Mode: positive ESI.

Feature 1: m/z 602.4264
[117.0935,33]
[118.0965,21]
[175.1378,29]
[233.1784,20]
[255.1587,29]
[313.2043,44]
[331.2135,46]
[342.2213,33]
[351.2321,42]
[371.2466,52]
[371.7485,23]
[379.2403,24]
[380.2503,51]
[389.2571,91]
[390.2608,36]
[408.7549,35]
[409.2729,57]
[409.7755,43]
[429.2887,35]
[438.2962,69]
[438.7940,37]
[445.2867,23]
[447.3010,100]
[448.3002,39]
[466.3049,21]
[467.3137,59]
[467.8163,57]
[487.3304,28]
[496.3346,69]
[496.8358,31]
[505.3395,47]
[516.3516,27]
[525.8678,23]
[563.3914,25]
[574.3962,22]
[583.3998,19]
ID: Mass differences fit C2H4 to 574.3962. RT 10.2 min.

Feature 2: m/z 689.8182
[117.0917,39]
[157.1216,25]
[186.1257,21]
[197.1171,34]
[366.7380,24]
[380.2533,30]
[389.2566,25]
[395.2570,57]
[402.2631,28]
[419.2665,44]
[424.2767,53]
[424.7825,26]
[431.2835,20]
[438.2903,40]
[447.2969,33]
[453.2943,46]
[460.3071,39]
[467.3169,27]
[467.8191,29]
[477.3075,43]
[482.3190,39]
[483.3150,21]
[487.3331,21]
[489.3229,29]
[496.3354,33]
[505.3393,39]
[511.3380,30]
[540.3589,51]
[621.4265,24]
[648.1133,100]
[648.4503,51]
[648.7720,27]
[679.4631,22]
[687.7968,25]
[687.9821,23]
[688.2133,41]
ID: By mass alone: 117.0917 C6H13O2+. RT 10.6 min.

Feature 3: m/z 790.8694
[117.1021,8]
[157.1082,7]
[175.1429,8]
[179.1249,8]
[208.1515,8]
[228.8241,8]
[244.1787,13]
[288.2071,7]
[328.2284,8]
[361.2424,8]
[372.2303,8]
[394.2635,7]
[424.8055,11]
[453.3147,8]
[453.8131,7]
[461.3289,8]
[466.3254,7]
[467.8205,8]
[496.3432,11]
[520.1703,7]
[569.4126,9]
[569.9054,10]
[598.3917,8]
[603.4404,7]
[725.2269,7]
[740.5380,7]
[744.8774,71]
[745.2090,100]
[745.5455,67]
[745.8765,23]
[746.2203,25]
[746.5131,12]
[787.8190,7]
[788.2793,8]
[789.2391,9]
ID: By mass alone: 157.1082 C6H13N4O+, 117.1021 C5H13N2O+. RT 11.9 min.

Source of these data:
Species: Mus musculus
MS platform: maXis
Run details: material: feces; time: d0 pre treatment; method: C18 reverse phase, positive ESI LC-MS/MS; treatment stage: Pre-treatment; treatment: GOS in drinking water
